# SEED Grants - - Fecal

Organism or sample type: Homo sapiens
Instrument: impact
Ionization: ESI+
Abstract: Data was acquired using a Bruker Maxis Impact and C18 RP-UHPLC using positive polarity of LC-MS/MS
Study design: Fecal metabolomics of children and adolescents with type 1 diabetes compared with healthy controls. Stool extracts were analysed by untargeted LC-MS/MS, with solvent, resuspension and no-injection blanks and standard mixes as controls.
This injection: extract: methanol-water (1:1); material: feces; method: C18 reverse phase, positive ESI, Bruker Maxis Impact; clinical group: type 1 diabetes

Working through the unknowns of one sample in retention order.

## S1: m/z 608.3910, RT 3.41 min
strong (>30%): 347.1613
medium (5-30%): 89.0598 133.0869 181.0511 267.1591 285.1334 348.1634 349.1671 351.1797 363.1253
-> Ion formula C26H58NO14+; adduct and structure open. A better scan would help confirm this.

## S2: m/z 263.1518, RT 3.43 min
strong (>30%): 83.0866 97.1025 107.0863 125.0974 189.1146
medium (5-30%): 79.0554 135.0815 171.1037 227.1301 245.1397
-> Probably MG 9:1;O2, C12H22O6, as [M+H]+. A better scan would help confirm this.
Peaks: m/z 245.1397 C12H21O5+ (H2O lost); m/z 227.1301 C12H19O4+ (2 H2O lost); m/z 189.1146 C9H17O4+ (C3H6O2 lost); m/z 171.1037 C9H15O3+ (C3H8O3 lost); m/z 135.0815 C9H11O+; m/z 125.0974 C8H13O+; m/z 107.0863 C8H11+; m/z 97.1025 C7H13+; m/z 83.0866 C6H11+; m/z 79.0554 C6H7+

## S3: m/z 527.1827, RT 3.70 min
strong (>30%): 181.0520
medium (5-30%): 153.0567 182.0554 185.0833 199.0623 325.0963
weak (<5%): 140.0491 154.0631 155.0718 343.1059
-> Tentatively COc1cc(C(=O)OCC2OC(Oc3cc(OC)c(OC)c(OC)c3)C(O)C(O)C2O)cc(OC)c1O or a related isomer (C24H30O13, [M+H]+). Class: Tannins.
Peaks: m/z 199.0623 C9H11O5+; m/z 185.0833 C9H13O4+; m/z 181.0520 C9H9O4+; m/z 153.0567 C8H9O3+
Possible structures for C24H30O13 [M+H]+ (probability): COc1cc(C(=O)OCC2OC(Oc3cc(OC)c(OC)c(OC)c3)C(O)C(O)C2O)cc(OC)c1O (12%); COc1cc(OC)c(OC2OC(COC(=O)c3cc(OC)c(O)c(OC)c3)C(O)C(O)C2O)c(OC)c1 (in silico) (4%); not listed (84%)

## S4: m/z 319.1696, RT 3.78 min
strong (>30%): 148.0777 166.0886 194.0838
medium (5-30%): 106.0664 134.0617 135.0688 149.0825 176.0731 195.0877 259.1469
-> C17H23N2O4+; most likely C17H22N2O4 as [M+H]+. No structure assigned.
Peaks: m/z 259.1469 C15H19N2O2+ (C2H4O2 lost); m/z 194.0838 C10H12NO3+; m/z 148.0777 C9H10NO+; m/z 134.0617 C8H8NO+; m/z 106.0664 C7H8N+

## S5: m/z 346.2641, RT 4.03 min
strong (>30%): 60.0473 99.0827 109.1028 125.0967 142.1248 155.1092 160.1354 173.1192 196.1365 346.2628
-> C18H36NO5+; most likely C18H35NO5 as [M+H]+. No structure assigned.
Peaks: m/z 346.2628 precursor; m/z 173.1192 C9H17O3+; m/z 160.1354 C8H18NO2+; m/z 142.1248 C8H16NO+; m/z 125.0967 C8H13O+; m/z 109.1028 C8H13+

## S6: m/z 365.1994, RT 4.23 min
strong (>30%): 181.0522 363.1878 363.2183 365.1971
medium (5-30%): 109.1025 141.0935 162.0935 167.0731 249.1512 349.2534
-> Ion formula probably C20H29O6+. A better scan would help confirm this.

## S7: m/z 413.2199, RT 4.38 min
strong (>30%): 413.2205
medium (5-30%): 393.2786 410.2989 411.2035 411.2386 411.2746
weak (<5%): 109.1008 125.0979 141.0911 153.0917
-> Ion formula probably C19H34NaO8+. Another ion of the same compound would help confirm this.

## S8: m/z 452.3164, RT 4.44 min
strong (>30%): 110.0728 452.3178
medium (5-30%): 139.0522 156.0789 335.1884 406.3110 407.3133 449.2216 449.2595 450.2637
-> Ion formula probably C24H42N3O5+. A better scan would help confirm this.
Peaks: m/z 452.3178 precursor; m/z 406.3110 C23H40N3O3+ (CH2O2 lost); m/z 335.1884 C19H27O5+; m/z 139.0522 C6H7N2O2+

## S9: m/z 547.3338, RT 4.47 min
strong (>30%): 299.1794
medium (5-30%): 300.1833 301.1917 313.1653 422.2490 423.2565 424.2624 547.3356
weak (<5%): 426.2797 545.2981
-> C32H43N4O4+; most likely C32H42N4O4 as [M+H]+. No structure assigned. A better scan would help confirm this.
Peaks: m/z 313.1653 C17H21N4O2+; m/z 301.1917 C18H25N2O2+

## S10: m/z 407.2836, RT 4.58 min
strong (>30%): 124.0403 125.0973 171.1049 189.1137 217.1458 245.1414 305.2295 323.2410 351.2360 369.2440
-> Ion formula probably C24H39O5+.
Peaks: m/z 323.2410 C23H31O+ (CH8O4 lost); m/z 245.1414 C12H21O5+; m/z 217.1458 C11H21O4+; m/z 189.1137 C9H17O4+; m/z 125.0973 C8H13O+
Possible structures for C24H38O5 [M+H]+ (probability): 3-alpha-7-beta-12-keto, CC(CCC(=O)O)C1CCC2C3C(O)CC4CC(O)CCC4(C)C3CC(=O)C12C (18%); not listed (82%)

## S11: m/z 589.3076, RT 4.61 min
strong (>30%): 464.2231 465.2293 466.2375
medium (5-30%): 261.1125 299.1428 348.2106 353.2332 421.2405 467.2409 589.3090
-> C33H41N4O6+; most likely C33H40N4O6 as [M+H]+. No structure assigned. Class: Tetrapyrroles and derivatives.
Peaks: m/z 465.2293 C28H33O6+
Possible structures for C33H40N4O6 [M+H]+ (probability): CC=C1C(=CC2=NC(=Cc3[nH]c(CC4NC(=O)C(CC)=C4C)c(C)c3CCC(=O)O)C(CCC(=O)O)=C2C)NC(=O)C1C (in silico) (13%); not listed (87%)

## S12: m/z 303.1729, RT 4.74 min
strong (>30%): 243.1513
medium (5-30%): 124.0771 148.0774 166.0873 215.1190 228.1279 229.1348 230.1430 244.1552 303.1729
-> C17H23N2O3+; most likely C17H22N2O3 as [M+H]+. No structure assigned. A better scan would help confirm this.
Peaks: m/z 303.1729 precursor; m/z 243.1513 C15H19N2O+ (C2H4O2 lost); m/z 229.1348 C14H17N2O+ (C3H6O2 lost); m/z 215.1190 C13H15N2O+ (C4H8O2 lost); m/z 166.0873 C9H12NO2+; m/z 148.0774 C9H10NO+; m/z 124.0771 C7H10NO+
Possible structures for C17H22N2O3 [M+H]+ (probability): CCC1=C(C)C(=O)NC1=Cc1[nH]c(C)c(CCC(=O)O)c1C (16%); CCC1=C(CC)C(=Cc2[nH]cc(CCC(=O)O)c2C)NC1=O (3%); CCC1=C(C)C(=O)NC1=Cc1cc(C)c(CCCC(=O)O)[nH]1 (3%); not listed (78%)

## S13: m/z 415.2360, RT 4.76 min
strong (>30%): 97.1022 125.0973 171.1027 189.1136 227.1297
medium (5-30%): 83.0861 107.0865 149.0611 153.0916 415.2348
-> Ion formula probably C21H35O8+.
Peaks: m/z 415.2348 precursor; m/z 227.1297 C12H19O4+; m/z 189.1136 C9H17O4+; m/z 171.1027 C9H15O3+; m/z 153.0916 C9H13O2+; m/z 149.0611 C9H9O2+; m/z 125.0973 C8H13O+; m/z 107.0865 C8H11+; m/z 97.1022 C7H13+; m/z 83.0861 C6H11+

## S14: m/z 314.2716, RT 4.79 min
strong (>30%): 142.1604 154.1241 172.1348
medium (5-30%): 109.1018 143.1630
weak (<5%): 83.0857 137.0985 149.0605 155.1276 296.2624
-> Ion formula C18H36NO3+; adduct and structure open. A better scan would help confirm this.
Peaks: m/z 172.1348 C9H18NO2+; m/z 154.1241 C9H16NO+; m/z 142.1604 C9H20N+; m/z 109.1018 C8H13+

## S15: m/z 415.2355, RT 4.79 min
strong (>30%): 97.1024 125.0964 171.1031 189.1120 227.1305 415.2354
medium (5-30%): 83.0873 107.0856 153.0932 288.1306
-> Ion formula probably C21H35O8+.
Peaks: m/z 415.2354 precursor; m/z 227.1305 C12H19O4+; m/z 189.1120 C9H17O4+; m/z 171.1031 C9H15O3+; m/z 153.0932 C9H13O2+; m/z 125.0964 C8H13O+; m/z 107.0856 C8H11+; m/z 97.1024 C7H13+; m/z 83.0873 C6H11+

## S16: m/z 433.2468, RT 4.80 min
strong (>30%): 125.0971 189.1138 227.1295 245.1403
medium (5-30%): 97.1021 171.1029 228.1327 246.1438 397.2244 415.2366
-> Ion formula probably C21H37O9+.
Peaks: m/z 415.2366 C21H35O8+ (H2O lost); m/z 397.2244 C21H33O7+ (2 H2O lost); m/z 245.1403 C12H21O5+; m/z 227.1295 C12H19O4+; m/z 189.1138 C9H17O4+; m/z 171.1029 C9H15O3+; m/z 125.0971 C8H13O+; m/z 97.1021 C7H13+

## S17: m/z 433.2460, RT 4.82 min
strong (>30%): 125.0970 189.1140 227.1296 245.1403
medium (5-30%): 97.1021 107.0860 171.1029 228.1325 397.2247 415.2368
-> Probably not a sample metabolite as such: magnesium adduct ion, MgC18H39N3O5S+.

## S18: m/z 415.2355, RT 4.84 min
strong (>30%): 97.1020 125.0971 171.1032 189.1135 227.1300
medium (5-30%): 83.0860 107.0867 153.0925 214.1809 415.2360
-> Ion formula probably C21H35O8+.
Peaks: m/z 415.2360 precursor; m/z 227.1300 C12H19O4+; m/z 189.1135 C9H17O4+; m/z 171.1032 C9H15O3+; m/z 153.0925 C9H13O2+; m/z 125.0971 C8H13O+; m/z 107.0867 C8H11+; m/z 97.1020 C7H13+; m/z 83.0860 C6H11+

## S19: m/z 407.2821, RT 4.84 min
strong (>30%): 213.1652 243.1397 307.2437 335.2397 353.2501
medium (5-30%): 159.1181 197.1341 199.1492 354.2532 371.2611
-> Tentatively 3-alpha-7-beta-12-keto, CC(CCC(=O)O)C1CCC2C3C(O)CC4CC(O)CCC4(C)C3CC(=O)C12C (C24H38O5, [M+H]+). Class: Steroids and steroid derivatives. A better scan would help confirm this.
Peaks: m/z 371.2611 C24H35O3+ (2 H2O lost); m/z 353.2501 C24H33O2+ (3 H2O lost); m/z 335.2397 C24H31O+ (H8O4 lost); m/z 307.2437 C23H31+; m/z 213.1652 C16H21+; m/z 199.1492 C15H19+; m/z 197.1341 C15H17+; m/z 159.1181 C12H15+
Possible structures for C24H38O5 [M+H]+ (probability): 3-alpha-7-beta-12-keto, CC(CCC(=O)O)C1CCC2C3C(O)CC4CC(O)CCC4(C)C3CC(=O)C12C (68%); not listed (32%)

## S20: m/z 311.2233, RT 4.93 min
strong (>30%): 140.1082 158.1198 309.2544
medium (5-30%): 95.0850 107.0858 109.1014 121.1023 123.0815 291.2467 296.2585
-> Ion formula probably C18H31O4+. A better scan would help confirm this. Some main peaks are unassigned, so the spectrum may be mixed.

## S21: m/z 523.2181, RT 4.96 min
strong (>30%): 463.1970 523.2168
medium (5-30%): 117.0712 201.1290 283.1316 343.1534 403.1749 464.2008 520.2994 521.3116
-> C24H36NaO11+; most likely C24H36O11 as [M+Na]+. No structure assigned. A better scan would help confirm this.
Peaks: m/z 523.2168 precursor; m/z 343.1534 C18H24NaO5+; m/z 201.1290 C14H17O+; m/z 117.0712 C9H9+

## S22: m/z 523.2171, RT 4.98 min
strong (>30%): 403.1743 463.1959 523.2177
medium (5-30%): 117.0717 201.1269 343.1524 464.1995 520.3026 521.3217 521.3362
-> C24H36NaO11+; most likely C24H36O11 as [M+Na]+. No structure assigned.
Peaks: m/z 523.2177 precursor; m/z 463.1959 C22H32NaO9+ (C2H4O2 lost); m/z 343.1524 C18H24NaO5+; m/z 117.0717 C9H9+

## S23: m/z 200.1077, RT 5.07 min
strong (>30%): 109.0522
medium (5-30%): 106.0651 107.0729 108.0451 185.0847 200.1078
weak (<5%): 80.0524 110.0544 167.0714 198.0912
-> Tentatively 3-(4-methylanilino)phenol, Cc1ccc(Nc2cccc(O)c2)cc1 or a related isomer (C13H13NO, [M+H]+). Class: Benzene and substituted derivatives.
Peaks: m/z 200.1078 precursor; m/z 108.0451 C6H6NO+ (C7H8 lost); m/z 106.0651 C7H8N+ (C6H6O lost)

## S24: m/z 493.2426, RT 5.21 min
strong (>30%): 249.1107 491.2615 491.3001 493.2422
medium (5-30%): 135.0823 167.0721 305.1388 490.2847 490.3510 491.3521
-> C24H38NaO9+; most likely C24H38O9 as [M+Na]+. No structure assigned. Another ion of the same compound would help confirm this.
Peaks: m/z 493.2422 precursor; m/z 167.0721 C9H11O3+; m/z 135.0823 C9H11O+

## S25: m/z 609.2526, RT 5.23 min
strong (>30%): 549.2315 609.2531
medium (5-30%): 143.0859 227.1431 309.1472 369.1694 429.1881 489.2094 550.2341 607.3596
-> C28H42NaO13+; most likely C28H42O13 as [M+Na]+. No structure assigned. A better scan would help confirm this.
Peaks: m/z 609.2531 precursor; m/z 549.2315 C26H38NaO11+ (C2H4O2 lost); m/z 429.1881 C22H30NaO7+; m/z 369.1694 C20H26NaO5+; m/z 143.0859 C11H11+

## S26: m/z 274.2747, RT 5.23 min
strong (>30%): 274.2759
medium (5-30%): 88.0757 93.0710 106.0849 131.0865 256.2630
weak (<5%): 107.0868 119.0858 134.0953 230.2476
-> [M+H]+ of C16H35NO2; probably Lauryldiethanolamine, CCCCCCCCCCCCN(CCO)CCO or a near isomer. Class: Fatty Acyls.
Peaks: m/z 274.2759 precursor; m/z 256.2630 C16H34NO+ (H2O lost); m/z 230.2476 C14H32NO+ (C2H4O lost); m/z 106.0849 C4H12NO2+; m/z 93.0710 C7H9+; m/z 88.0757 C4H10NO+
Possible structures (probability): Lauryldiethanolamine, CCCCCCCCCCCCN(CCO)CCO as [M+H]+ (74%); Palmitic acid, CCCCCCCCCCCCCCCC(=O)O as [M+NH4]+ (7%); not listed (19%)

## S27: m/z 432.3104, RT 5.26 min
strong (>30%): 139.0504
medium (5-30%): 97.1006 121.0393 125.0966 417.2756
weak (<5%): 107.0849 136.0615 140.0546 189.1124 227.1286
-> Ion formula probably C26H42NO4+. A better scan would help confirm this. Some main peaks are unassigned, so the spectrum may be mixed.

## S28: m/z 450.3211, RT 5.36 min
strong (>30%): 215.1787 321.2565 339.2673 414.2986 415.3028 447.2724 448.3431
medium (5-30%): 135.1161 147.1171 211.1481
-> Tentatively glycodeoxycholic acid, CC(CCC(=O)NCC(=O)O)C1CCC2C3CCC4CC(O)CCC4(C)C3CC(O)C12C (C26H43NO5, [M+H]+). Class: Steroids and steroid derivatives.
Peaks: m/z 414.2986 C26H40NO3+ (2 H2O lost); m/z 339.2673 C24H35O+; m/z 321.2565 C24H33+; m/z 215.1787 C16H23+; m/z 211.1481 C16H19+; m/z 147.1171 C11H15+; m/z 135.1161 C10H15+
Possible structures for C26H43NO5 [M+H]+ (probability): glycodeoxycholic acid, CC(CCC(=O)NCC(=O)O)C1CCC2C3CCC4CC(O)CCC4(C)C3CC(O)C12C (64%); not listed (36%)

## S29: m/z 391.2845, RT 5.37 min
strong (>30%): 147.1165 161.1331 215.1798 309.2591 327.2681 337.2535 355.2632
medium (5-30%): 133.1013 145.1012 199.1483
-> C24H39O4+; most likely C24H38O4 as [M+H]+. No structure assigned. Class: Steroids and steroid derivatives.
Peaks: m/z 355.2632 C24H35O2+ (2 H2O lost); m/z 337.2535 C24H33O+ (3 H2O lost); m/z 327.2681 C23H35O+ (CH2O2 + H2O lost); m/z 309.2591 C23H33+ (CH6O4 lost); m/z 215.1798 C16H23+; m/z 199.1483 C15H19+; m/z 161.1331 C12H17+; m/z 147.1165 C11H15+; m/z 145.1012 C11H13+; m/z 133.1013 C10H13+
Possible structures for C24H38O4 [M+H]+ (probability): 3alpha,12beta-Dihydroxy-5beta-chol-9(11)-en-24-oic Acid, CC(CCC(=O)O)C1CCC2C3CCC4CC(O)CCC4(C)C3=CC(O)C12C (30%); 7beta-Hydroxy-12-oxo-5beta-cholan-24-oic Acid, CC(CCC(=O)O)C1CCC2C3C(O)CC4CCCCC4(C)C3CC(=O)C12C (8%); 3a,7k-chenodeoxy-cholic-acid, CC(CCC(=O)O)C1CCC2C3C(=O)CC4CC(O)CCC4(C)C3CCC12C (5%); CC(CC(O)C(=O)O)C1CCC2C3CCC4CCCCC4(C)C3CC(=O)C12C (4%); not listed (53%)

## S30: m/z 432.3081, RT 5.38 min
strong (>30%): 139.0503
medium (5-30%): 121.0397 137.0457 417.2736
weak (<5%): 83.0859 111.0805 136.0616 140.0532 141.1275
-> Ion formula probably C26H42NO4+. A better scan would help confirm this. Some main peaks are unassigned, so the spectrum may be mixed.

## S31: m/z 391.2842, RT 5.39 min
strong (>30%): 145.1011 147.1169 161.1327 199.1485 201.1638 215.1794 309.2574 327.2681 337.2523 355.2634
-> C24H39O4+; most likely C24H38O4 as [M+H]+. No structure assigned. Class: Steroids and steroid derivatives.
Peaks: m/z 355.2634 C24H35O2+ (2 H2O lost); m/z 337.2523 C24H33O+ (3 H2O lost); m/z 327.2681 C23H35O+ (CH2O2 + H2O lost); m/z 309.2574 C23H33+ (CH6O4 lost); m/z 215.1794 C16H23+; m/z 201.1638 C15H21+; m/z 199.1485 C15H19+; m/z 161.1327 C12H17+; m/z 147.1169 C11H15+; m/z 145.1011 C11H13+
Possible structures for C24H38O4 [M+H]+ (probability): 3alpha,12beta-Dihydroxy-5beta-chol-9(11)-en-24-oic Acid, CC(CCC(=O)O)C1CCC2C3CCC4CC(O)CCC4(C)C3=CC(O)C12C (30%); 7beta-Hydroxy-12-oxo-5beta-cholan-24-oic Acid, CC(CCC(=O)O)C1CCC2C3C(O)CC4CCCCC4(C)C3CC(=O)C12C (8%); 3a,7k-chenodeoxy-cholic-acid, CC(CCC(=O)O)C1CCC2C3C(=O)CC4CC(O)CCC4(C)C3CCC12C (5%); CC(CC(O)C(=O)O)C1CCC2C3CCC4CCCCC4(C)C3CC(=O)C12C (4%); not listed (53%)

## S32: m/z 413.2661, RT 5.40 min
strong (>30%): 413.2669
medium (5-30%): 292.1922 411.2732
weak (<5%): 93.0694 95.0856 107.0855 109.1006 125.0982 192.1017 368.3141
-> Ion formula probably C24H38NaO4+. A better scan would help confirm this.

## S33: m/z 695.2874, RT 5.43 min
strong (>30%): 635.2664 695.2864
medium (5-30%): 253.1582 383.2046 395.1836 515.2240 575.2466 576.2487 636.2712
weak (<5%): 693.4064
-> Ion formula probably C32H48NaO15+.
Peaks: m/z 695.2864 precursor; m/z 635.2664 C30H44NaO13+ (C2H4O2 lost); m/z 515.2240 C26H36NaO9+; m/z 395.1836 C22H28NaO5+

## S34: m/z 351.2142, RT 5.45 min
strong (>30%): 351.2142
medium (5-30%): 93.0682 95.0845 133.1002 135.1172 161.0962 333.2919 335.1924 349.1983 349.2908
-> Ion formula probably C20H31O5+. A better scan would help confirm this.
